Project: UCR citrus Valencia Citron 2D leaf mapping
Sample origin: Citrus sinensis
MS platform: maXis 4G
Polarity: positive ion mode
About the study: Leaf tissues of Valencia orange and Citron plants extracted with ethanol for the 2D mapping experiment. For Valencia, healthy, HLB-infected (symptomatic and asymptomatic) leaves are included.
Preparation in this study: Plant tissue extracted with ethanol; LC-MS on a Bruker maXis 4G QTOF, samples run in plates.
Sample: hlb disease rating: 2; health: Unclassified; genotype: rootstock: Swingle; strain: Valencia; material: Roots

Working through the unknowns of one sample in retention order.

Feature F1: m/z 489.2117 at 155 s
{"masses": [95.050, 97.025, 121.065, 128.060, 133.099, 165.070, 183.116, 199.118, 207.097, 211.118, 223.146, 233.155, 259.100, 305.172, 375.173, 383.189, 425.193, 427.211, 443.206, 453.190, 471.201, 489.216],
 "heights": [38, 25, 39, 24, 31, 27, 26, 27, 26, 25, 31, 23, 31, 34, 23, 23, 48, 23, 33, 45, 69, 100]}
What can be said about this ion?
Tentative composition C26H33O9+.
Assigned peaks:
489.216: C26H33O9+ (precursor)
471.201: C26H31O8+
453.190: C26H29O7+
443.206: C25H31O7+
427.211: C25H31O6+
425.193: C25H29O6+
383.189: C23H27O5+
233.155: C15H21O2+
223.146: C17H19+
211.118: C8H19O6+
183.116: C14H15+
165.070: C13H9+
121.065: C8H9O+
95.050: C6H7O+

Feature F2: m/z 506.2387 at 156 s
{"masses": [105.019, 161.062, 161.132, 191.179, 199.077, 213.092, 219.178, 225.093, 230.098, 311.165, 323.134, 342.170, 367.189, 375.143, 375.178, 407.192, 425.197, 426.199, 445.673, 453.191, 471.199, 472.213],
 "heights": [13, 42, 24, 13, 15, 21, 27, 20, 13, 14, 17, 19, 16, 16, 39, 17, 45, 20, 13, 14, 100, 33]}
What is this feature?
Tentative composition C26H36NO9+.
Assigned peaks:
471.199: C26H31O8+
453.191: C26H29O7+
425.197: C25H29O6+
375.178: C21H27O6+
375.143: C20H23O7+
367.189: C23H27O4+
342.170: C20H24NO4+
323.134: C13H23O9+
311.165: C20H23O3+
230.098: C17H12N+
225.093: C15H13O2+
213.092: C14H13O2+
199.077: C13H11O2+
191.179: C14H23+
161.132: C12H17+
105.019: C3H5O4+

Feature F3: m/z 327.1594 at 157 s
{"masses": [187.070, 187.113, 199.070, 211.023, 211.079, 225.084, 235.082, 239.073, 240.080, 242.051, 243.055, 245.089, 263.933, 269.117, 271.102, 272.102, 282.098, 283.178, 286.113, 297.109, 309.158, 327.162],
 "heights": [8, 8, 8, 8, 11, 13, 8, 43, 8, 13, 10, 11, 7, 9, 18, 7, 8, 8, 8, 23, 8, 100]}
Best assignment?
Tentative composition C20H23O4+. Some main peaks are unassigned, so the spectrum may be mixed.

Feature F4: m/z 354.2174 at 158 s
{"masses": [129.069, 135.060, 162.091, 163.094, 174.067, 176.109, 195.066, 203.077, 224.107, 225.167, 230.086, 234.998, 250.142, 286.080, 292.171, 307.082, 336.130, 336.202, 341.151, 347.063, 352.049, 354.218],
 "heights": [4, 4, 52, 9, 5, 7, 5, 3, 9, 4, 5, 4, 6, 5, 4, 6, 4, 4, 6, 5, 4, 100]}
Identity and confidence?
Likely formula C21H27N3O2 ([M+H]+, ion C21H28N3O2+).
Assigned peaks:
354.218: C21H28N3O2+ (precursor)
292.171: C20H22NO+
224.107: C15H14NO+
174.067: C9H8N3O+
162.091: C10H12NO+
129.069: C10H9+
Possible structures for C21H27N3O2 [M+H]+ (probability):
0.14 N-[4-[3-aminopropyl(benzoyl)amino]butyl]benzamide, NCCCN(CCCCNC(=O)c1ccccc1)C(=O)c1ccccc1
0.11 N-[4-(3-benzamidopropylamino)butyl]benzamide, O=C(NCCCCNCCCNC(=O)c1ccccc1)c1ccccc1
0.75 not listed

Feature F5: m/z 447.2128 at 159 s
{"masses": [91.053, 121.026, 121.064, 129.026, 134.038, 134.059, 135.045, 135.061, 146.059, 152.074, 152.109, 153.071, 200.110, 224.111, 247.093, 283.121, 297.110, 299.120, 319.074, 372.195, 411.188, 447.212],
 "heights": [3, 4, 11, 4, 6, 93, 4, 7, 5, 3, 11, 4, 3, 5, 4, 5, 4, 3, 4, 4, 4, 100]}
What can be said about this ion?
Likely formula C23H30N2O7 ([M+H]+, ion C23H31N2O7+). Likely class: Benzene and substituted derivatives. A better scan would help confirm this.
Assigned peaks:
447.212: C23H31N2O7+ (precursor)
247.093: C9H15N2O6+
224.111: C8H18NO6+
153.071: C12H9+
135.045: C8H7O2+
134.059: C8H8NO+
121.064: C8H9O+
Possible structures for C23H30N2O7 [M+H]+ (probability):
0.16 CNCCc1ccc(OC2OC(COC(=O)c3ccccc3NC)C(O)C(O)C2O)cc1 (in silico)
0.84 not listed

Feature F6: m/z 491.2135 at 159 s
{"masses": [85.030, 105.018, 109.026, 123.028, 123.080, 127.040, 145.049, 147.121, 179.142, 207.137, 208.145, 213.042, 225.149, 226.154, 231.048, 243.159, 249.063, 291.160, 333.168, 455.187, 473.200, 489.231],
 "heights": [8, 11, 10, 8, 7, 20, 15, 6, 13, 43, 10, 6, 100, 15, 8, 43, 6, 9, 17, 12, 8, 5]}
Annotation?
Likely formula C22H34O12 ([M+H]+, ion C22H35O12+).
Assigned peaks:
473.200: C22H33O11+
333.168: C19H25O5+
291.160: C17H23O4+
249.063: C9H13O8+
243.159: C13H23O4+
231.048: C9H11O7+
225.149: C13H21O3+
207.137: C13H19O2+
179.142: C12H19O+
145.049: C6H9O4+
127.040: C6H7O3+
123.080: C8H11O+
123.028: C3H7O5+
105.018: C3H5O4+
85.030: C4H5O2+

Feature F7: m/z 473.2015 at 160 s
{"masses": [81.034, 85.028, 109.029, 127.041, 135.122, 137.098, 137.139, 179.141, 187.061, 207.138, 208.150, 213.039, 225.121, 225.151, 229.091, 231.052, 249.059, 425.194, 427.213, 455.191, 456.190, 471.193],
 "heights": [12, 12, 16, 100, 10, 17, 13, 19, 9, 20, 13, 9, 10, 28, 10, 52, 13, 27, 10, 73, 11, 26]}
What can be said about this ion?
Tentative composition C22H33O11+. Some main peaks are unassigned, so the spectrum may be mixed.

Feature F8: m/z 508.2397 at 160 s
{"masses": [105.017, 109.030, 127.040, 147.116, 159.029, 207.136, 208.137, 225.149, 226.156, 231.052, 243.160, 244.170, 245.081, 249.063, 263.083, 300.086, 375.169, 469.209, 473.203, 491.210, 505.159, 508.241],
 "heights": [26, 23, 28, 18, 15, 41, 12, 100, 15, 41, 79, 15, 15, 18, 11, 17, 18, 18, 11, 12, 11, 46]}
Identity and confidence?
Tentative composition C22H38NO12+.
Assigned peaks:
508.241: C22H38NO12+ (precursor)
491.210: C22H35O12+
473.203: C22H33O11+
249.063: C9H13O8+
245.081: C14H13O4+
244.170: C16H22NO+
243.160: C13H23O4+
231.052: C9H11O7+
225.149: C13H21O3+
159.029: C6H7O5+
147.116: C11H15+
127.040: C6H7O3+
105.017: C3H5O4+

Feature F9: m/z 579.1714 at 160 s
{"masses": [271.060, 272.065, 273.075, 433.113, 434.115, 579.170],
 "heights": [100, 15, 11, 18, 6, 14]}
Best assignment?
[M+H]+ of C27H30O14; a weak lead is Isorhoifolin, CC1OC(OCC2OC(Oc3cc(O)c4c(=O)cc(-c5ccc(O)cc5)oc4c3)C(O)C(O)C2O)C(O)C(O)C1O or something close to it.
Assigned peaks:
579.170: C27H31O14+ (precursor)
433.113: C21H21O10+
273.075: C15H13O5+
271.060: C15H11O5+
Possible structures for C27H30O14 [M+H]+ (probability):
0.67 Isorhoifolin, CC1OC(OCC2OC(Oc3cc(O)c4c(=O)cc(-c5ccc(O)cc5)oc4c3)C(O)C(O)C2O)C(O)C(O)C1O
0.33 not listed

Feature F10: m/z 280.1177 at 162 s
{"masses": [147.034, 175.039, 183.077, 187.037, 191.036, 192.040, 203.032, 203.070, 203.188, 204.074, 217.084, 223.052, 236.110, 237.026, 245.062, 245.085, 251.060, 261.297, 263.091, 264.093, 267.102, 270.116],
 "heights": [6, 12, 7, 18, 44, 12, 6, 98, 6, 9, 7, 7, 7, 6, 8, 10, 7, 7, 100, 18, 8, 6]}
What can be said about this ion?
Tentative composition C14H18NO5+. This ion alone may not settle the call.
Assigned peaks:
263.091: C14H15O5+
203.070: C12H11O3+
191.036: C10H7O4+
175.039: C10H7O3+

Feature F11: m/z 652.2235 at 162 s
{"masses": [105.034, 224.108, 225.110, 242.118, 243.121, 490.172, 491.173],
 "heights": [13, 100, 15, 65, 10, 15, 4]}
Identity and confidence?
Tentative composition C30H38NO15+.
Assigned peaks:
490.172: C24H28NO10+
242.118: C15H16NO2+
224.108: C15H14NO+
105.034: C7H5O+

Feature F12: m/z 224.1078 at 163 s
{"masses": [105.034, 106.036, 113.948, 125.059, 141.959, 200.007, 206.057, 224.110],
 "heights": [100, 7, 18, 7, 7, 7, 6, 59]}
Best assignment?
Tentative formulas, best first: C15H14NO+ (36% of fragment height).

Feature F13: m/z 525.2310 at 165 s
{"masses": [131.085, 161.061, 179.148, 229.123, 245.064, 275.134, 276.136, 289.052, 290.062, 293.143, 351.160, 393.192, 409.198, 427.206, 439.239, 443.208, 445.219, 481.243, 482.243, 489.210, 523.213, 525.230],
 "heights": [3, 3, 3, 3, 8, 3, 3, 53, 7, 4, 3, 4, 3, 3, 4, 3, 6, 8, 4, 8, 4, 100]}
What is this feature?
Tentative composition C24H38NaO11+.
Assigned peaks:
525.230: C24H38NaO11+ (precursor)
481.243: C23H38NaO9+
445.219: C23H34NaO7+
289.052: C9H14NaO9+
245.064: C8H14NaO7+
229.123: C15H17O2+
161.061: C10H9O2+
131.085: C10H11+

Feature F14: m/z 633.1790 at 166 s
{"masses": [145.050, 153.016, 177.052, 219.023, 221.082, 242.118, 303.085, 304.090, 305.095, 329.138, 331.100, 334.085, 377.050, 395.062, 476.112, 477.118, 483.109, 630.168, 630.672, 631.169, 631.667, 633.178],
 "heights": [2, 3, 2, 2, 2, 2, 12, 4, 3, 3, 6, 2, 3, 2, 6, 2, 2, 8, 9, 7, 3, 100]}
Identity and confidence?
[M+Na]+ of C28H34O15; probably COc1cc(C2CC(=O)c3c(O)cc(OC4OC(CO)C(O)C(O)C4OC4OC(C)C(O)C(O)C4O)cc3O2)ccc1O or a near isomer.
Assigned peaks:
633.178: C28H34NaO15+ (precursor)
221.082: C12H13O4+
177.052: C8H10NaO3+
153.016: C5H6NaO4+
145.050: C6H9O4+
Possible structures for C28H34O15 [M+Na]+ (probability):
0.30 Hesperidin, COc1ccc(C2CC(=O)c3c(O)cc(OC4OC(COC5OC(C)C(O)C(O)C5O)C(O)C(O)C4O)cc3O2)cc1O
0.09 Neohesperidin, COc1ccc(C2CC(=O)c3c(O)cc(OC4OC(CO)C(O)C(O)C4OC4OC(C)C(O)C(O)C4O)cc3O2)cc1O
0.07 Clematin, COc1cc(C2CC(=O)c3c(O)cc(OC4OC(COC5OC(C)C(O)C(O)C5O)C(O)C(O)C4O)cc3O2)ccc1O
0.05 COc1cc(C2CC(=O)c3c(O)cc(OC4OC(CO)C(O)C(O)C4OC4OC(C)C(O)C(O)C4O)cc3O2)ccc1O
0.04 COc1ccc(C=CC(=O)c2c(O)cc(OC3OC(CO)C(O)C(O)C3OC3OC(C)C(O)C(O)C3O)cc2O)cc1O
0.45 not listed

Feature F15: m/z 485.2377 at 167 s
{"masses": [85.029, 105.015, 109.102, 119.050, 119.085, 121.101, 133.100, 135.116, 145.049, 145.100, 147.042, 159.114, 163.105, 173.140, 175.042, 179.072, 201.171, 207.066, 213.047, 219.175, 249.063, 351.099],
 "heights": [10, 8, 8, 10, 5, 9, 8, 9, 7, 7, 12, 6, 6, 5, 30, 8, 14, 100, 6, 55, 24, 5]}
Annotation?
Tentative composition C24H37O10+. A better scan would help confirm this.
Assigned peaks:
219.175: C15H23O+
207.066: C11H11O4+
179.072: C10H11O3+
145.100: C11H13+
145.049: C6H9O4+
135.116: C10H15+
121.101: C9H13+
119.085: C9H11+
119.050: C8H7O+
109.102: C8H13+
85.029: C4H5O2+

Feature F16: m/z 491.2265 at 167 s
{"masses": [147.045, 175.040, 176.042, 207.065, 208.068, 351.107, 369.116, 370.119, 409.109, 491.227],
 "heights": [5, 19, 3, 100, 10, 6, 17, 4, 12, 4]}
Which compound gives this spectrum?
Tentative composition C26H35O9+.
Assigned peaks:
491.227: C26H35O9+ (precursor)
369.116: C17H21O9+
351.107: C17H19O8+
207.065: C11H11O4+
175.040: C10H7O3+
147.045: C9H7O2+

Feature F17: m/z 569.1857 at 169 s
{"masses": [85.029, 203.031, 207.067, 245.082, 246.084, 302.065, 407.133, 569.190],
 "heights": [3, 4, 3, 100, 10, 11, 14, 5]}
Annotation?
Likely formula C26H32O14 ([M+H]+, ion C26H33O14+).
Assigned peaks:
569.190: C26H33O14+ (precursor)
407.133: C20H23O9+
245.082: C14H13O4+

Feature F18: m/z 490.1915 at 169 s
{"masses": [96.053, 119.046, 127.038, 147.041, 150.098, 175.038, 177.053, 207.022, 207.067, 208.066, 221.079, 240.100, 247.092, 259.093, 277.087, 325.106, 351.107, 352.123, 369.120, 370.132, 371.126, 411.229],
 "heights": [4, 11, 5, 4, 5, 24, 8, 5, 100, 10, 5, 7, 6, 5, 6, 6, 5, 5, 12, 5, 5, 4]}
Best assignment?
Likely formula C21H28O12 ([M+NH4]+, ion C21H32NO12+).
Assigned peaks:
369.120: C17H21O9+
352.123: C13H22NO10+
325.106: C19H17O5+
207.067: C11H11O4+
175.038: C10H7O3+
127.038: C6H7O3+
Possible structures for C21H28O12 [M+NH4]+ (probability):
0.37 COc1cc(C=CC(=O)OCC2OC(OC(C)(C)C(=O)O)C(O)C(O)C2O)cc(OC)c1O
0.63 not listed

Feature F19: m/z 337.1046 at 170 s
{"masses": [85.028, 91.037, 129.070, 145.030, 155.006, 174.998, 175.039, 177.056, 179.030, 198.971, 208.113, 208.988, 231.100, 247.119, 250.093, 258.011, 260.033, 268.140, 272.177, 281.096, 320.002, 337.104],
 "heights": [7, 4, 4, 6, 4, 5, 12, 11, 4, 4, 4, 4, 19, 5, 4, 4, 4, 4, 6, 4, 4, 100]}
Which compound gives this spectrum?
Tentative composition C18H18NaO5+. A better scan would help confirm this.

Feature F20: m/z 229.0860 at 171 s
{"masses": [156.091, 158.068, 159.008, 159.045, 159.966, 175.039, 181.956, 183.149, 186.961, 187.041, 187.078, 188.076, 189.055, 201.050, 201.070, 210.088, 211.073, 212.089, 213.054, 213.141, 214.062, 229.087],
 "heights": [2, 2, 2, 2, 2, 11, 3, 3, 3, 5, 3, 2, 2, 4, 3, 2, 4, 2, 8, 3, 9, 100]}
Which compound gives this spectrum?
Likely formula C14H12O3 ([M+H]+, ion C14H13O3+).

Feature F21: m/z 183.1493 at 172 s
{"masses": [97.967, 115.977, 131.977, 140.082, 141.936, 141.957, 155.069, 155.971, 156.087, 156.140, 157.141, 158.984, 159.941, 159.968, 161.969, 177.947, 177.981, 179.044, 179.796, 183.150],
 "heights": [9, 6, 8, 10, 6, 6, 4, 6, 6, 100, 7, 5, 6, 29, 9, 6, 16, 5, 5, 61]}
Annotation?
Composition C10H19N2O+; not identified further. A better scan would help confirm this. Some main peaks are unassigned, so the spectrum may be mixed.

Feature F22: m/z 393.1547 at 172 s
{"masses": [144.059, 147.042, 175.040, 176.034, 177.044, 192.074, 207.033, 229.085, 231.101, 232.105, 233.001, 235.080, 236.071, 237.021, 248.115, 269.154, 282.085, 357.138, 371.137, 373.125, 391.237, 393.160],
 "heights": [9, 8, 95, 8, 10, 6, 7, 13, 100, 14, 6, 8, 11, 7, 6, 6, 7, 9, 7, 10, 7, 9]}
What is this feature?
Likely formula C20H24O8 ([M+H]+, ion C20H25O8+).
Assigned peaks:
269.154: C18H21O2+
235.080: C9H15O7+
231.101: C14H15O3+
229.085: C14H13O3+
175.040: C10H7O3+
